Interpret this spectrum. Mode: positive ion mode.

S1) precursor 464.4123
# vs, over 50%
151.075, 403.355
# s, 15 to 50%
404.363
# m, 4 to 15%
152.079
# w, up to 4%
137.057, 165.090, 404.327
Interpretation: Best ion formula, uncertain: C29H54NO3+. Observed at 8.8 min.
Peak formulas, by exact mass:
  m/z 151.075 C9H11O2+
  m/z 403.355 C27H47O2+ (loss of C2H7NO)
  m/z 404.363 C27H48O2+•

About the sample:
Source given for the study: food metagenome
Instrument: maXis
Food category: food_source_plant
Setting: solid material, frozen
Material: Mixed_seeds
Method: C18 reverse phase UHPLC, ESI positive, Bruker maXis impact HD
Extract: ethanol-water (19:1)
Dataset: GFOP - Food - Beverage - Data set 1
Keywords: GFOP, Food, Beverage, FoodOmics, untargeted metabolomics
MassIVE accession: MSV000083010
